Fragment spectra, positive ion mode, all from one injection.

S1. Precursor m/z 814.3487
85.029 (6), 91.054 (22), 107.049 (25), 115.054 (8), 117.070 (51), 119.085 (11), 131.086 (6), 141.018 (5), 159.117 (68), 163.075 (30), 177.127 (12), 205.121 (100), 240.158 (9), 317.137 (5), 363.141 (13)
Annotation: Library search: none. Formula: undetermined. Fragments with one fitting formula: 141.018 C6H5O4+, 119.085 C9H11+, 117.070 C9H9+, 115.054 C9H7+, 107.049 C7H7O+, 91.054 C7H7+, 85.029 C4H5O2+. Often a marker: 91.054 (benzyl or tropylium); isomers are possible. RT = 4.3 min

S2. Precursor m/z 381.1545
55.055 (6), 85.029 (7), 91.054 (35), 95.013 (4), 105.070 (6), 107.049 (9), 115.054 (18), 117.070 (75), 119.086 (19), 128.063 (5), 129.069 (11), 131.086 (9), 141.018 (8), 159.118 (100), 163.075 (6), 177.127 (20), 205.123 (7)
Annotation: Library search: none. Formula: undetermined. Fragments with one fitting formula: 141.018 C6H5O4+, 131.086 C10H11+, 129.069 C10H9+, 119.086 C9H11+, 117.070 C9H9+, 115.054 C9H7+, 107.049 C7H7O+, 105.070 C8H9+, 91.054 C7H7+, 85.029 C4H5O2+, 55.055 C4H7+. Often a marker: 91.054 (benzyl or tropylium); isomers are possible. RT = 4.3 min

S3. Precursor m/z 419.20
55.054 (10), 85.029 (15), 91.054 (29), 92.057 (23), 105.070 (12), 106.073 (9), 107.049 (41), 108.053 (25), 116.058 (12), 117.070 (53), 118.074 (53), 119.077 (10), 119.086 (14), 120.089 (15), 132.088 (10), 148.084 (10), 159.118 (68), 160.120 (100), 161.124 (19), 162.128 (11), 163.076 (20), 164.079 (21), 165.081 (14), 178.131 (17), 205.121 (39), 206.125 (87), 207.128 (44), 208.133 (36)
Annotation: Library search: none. Formula: undetermined. Fragments with one fitting formula: 162.128 C11H16N+, 119.086 C9H11+, 117.070 C9H9+, 107.049 C7H7O+, 105.070 C8H9+, 91.054 C7H7+, 85.029 C4H5O2+, 55.054 C4H7+. Often a marker: 91.054 (benzyl or tropylium); isomers are possible. RT = 4.3 min

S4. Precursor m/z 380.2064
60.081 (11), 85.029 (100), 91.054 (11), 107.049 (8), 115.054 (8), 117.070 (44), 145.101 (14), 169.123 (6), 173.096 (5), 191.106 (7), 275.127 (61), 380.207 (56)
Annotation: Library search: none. Formula: undetermined. Fragments with one fitting formula: 169.123 C10H17O2+, 117.070 C9H9+, 115.054 C9H7+, 107.049 C7H7O+, 91.054 C7H7+, 85.029 C4H5O2+, 60.081 C3H10N+. Often a marker: 85.029 (the acylcarnitine marker); isomers are possible. RT = 4.3 min

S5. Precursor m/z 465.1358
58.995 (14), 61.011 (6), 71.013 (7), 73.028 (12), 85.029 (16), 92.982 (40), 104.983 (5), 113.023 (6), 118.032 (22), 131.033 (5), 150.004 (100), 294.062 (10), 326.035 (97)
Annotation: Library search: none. Formula: undetermined. Fragments with one fitting formula: 113.023 C5H5O3+, 85.029 C4H5O2+, 73.028 C3H5O2+, 71.013 C3H3O2+. RT = 4.3 min

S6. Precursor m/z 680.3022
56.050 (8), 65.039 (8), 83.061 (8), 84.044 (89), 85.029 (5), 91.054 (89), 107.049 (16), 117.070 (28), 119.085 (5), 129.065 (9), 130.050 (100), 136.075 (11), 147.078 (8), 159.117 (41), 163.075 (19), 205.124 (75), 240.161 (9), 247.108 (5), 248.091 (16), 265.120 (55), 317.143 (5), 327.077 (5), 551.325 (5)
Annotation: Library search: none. Formula: undetermined. Fragments with one fitting formula: 159.117 C12H15+, 130.050 C5H8NO3+, 119.085 C9H11+, 117.070 C9H9+, 107.049 C7H7O+, 91.054 C7H7+, 85.029 C4H5O2+, 84.044 C4H6NO+, 83.061 C4H7N2+, 65.039 C5H5+, 56.050 C3H6N+. Often a marker: 91.054 (benzyl or tropylium), 84.044 (glutamate or glutamine fragment); isomers are possible. RT = 4.3 min

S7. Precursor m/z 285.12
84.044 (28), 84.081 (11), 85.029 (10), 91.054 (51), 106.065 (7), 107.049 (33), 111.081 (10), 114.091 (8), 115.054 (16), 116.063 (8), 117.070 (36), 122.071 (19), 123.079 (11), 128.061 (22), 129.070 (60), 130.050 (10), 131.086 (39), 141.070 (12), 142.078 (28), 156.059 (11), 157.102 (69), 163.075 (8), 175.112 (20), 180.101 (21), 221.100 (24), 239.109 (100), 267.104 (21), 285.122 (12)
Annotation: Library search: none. Formula: undetermined. Fragments with one fitting formula: 157.102 C12H13+, 141.070 C11H9+, 131.086 C10H11+, 130.050 C5H8NO3+, 129.070 C10H9+, 122.071 C6H8N3+, 117.070 C9H9+, 115.054 C9H7+, 114.091 C6H12NO+, 111.081 C7H11O+, 107.049 C7H7O+, 106.065 C7H8N+, 91.054 C7H7+, 85.029 C4H5O2+, 84.081 C5H10N+, 84.044 C4H6NO+. Often a marker: 91.054 (benzyl or tropylium), 84.044 (glutamate or glutamine fragment); isomers are possible. RT = 4.4 min

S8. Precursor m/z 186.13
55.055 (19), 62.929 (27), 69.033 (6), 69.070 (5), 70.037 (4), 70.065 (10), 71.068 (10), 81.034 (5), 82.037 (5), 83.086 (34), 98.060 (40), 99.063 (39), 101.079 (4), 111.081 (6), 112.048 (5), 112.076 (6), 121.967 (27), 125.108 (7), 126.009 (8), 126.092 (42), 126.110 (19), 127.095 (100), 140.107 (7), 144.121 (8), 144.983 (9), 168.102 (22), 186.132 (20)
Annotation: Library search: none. Formula: undetermined. Fragments with one fitting formula: 83.086 C6H11+, 70.065 C4H8N+. RT = 4.4 min

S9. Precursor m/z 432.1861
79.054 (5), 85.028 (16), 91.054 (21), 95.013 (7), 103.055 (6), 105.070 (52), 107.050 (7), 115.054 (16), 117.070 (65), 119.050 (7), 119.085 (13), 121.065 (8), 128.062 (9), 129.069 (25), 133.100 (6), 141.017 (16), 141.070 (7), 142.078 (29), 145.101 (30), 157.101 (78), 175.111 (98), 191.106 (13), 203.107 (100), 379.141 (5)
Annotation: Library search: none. Formula: undetermined. Fragments with one fitting formula: 157.101 C12H13+, 141.070 C11H9+, 121.065 C8H9O+, 119.085 C9H11+, 117.070 C9H9+, 115.054 C9H7+, 105.070 C8H9+, 103.055 C8H7+, 95.013 C5H3O2+, 91.054 C7H7+, 85.028 C4H5O2+, 79.054 C6H7+. Often a marker: 91.054 (benzyl or tropylium); isomers are possible. RT = 4.4 min

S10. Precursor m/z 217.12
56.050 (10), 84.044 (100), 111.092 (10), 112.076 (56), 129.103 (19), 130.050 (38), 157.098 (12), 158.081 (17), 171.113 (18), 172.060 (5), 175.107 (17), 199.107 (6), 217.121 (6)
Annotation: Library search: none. Formula: undetermined. Fragments with one fitting formula: 171.113 C8H15N2O2+, 158.081 C7H12NO3+, 130.050 C5H8NO3+, 112.076 C6H10NO+, 111.092 C6H11N2+, 84.044 C4H6NO+, 56.050 C3H6N+. Often a marker: 84.044 (glutamate or glutamine fragment); isomers are possible. RT = 4.5 min

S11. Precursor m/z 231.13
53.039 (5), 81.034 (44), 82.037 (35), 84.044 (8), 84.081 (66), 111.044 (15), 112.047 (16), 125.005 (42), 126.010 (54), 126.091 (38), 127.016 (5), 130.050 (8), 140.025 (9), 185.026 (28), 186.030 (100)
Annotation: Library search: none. Formula: undetermined. RT = 4.5 min

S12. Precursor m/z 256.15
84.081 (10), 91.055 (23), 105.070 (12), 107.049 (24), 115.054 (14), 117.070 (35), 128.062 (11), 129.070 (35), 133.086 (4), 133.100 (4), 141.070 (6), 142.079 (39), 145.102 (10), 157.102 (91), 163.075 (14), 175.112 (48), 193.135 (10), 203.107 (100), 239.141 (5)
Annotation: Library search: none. Formula: undetermined. Fragments with one fitting formula: 105.070 C8H9+, 91.055 C7H7+. Often a marker: 91.055 (benzyl or tropylium); isomers are possible. RT = 4.5 min

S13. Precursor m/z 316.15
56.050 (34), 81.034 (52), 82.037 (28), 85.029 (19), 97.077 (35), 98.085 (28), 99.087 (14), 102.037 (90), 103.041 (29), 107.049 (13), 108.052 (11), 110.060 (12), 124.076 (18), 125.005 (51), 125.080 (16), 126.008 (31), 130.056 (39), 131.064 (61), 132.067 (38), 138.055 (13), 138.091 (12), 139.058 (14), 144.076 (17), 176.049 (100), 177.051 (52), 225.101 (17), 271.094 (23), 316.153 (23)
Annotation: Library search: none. Formula: undetermined. Fragments with one fitting formula: 144.076 C5H10N3O2+, 138.055 C7H8NO2+, 124.076 C7H10NO+, 110.060 C6H8NO+, 107.049 C7H7O+, 85.029 C4H5O2+, 81.034 C5H5O+, 56.050 C3H6N+. RT = 4.5 min

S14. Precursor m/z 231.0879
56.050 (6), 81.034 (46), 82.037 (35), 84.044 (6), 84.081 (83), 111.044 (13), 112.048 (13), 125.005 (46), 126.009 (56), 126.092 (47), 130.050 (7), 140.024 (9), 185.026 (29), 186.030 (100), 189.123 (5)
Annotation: Best ion formula, uncertain: C10H16NO3S+. What was isolated is the M+1 isotope of that ion. Confidence 0.89. RT = 4.5 min

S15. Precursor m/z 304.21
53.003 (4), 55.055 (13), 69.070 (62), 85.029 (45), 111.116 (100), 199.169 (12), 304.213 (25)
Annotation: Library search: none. Formula: undetermined. Fragments with one fitting formula: 111.116 C8H15+, 85.029 C4H5O2+, 69.070 C5H9+, 55.055 C4H7+. RT = 4.5 min

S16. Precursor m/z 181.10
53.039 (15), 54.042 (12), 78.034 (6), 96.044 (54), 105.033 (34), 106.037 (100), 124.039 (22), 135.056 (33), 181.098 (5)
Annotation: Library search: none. Formula: undetermined. Fragments with one fitting formula: 53.039 C4H5+. RT = 4.5 min

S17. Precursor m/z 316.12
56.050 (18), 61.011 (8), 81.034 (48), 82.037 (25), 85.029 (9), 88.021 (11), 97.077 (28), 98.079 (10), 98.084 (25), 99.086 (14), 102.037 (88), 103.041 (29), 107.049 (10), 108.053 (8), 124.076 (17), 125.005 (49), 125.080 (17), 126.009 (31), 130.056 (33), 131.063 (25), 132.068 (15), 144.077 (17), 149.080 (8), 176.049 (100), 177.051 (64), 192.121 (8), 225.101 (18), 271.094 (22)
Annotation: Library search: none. Formula: undetermined. Fragments with one fitting formula: 124.076 C7H10NO+, 107.049 C7H7O+, 85.029 C4H5O2+, 81.034 C5H5O+, 56.050 C3H6N+. RT = 4.5 min

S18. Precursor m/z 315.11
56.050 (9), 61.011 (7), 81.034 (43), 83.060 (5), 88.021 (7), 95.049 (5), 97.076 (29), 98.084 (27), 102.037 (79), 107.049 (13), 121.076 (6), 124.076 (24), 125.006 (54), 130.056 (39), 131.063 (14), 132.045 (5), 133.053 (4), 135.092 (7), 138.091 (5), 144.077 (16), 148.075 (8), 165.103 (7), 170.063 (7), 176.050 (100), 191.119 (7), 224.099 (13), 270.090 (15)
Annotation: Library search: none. Formula: undetermined. Fragments with one fitting formula: 144.077 C5H10N3O2+, 135.092 C8H11N2+, 121.076 C7H9N2+, 107.049 C7H7O+, 97.076 C5H9N2+, 81.034 C5H5O+, 56.050 C3H6N+. RT = 4.6 min

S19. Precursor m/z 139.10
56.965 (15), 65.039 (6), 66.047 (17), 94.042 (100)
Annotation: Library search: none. Formula: undetermined. Fragments with one fitting formula: 65.039 C5H5+. RT = 4.6 min

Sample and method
Organism or sample type: Homo sapiens
MS platform: Q Exactive
Material: urine
Clinical group: resistant hypertension patients
Smoking: ExSmoker
Extract: chloroform/methanol/water (1:3:1)
Method: pHILIC, Q Exactive, positive mode MS/MS
Data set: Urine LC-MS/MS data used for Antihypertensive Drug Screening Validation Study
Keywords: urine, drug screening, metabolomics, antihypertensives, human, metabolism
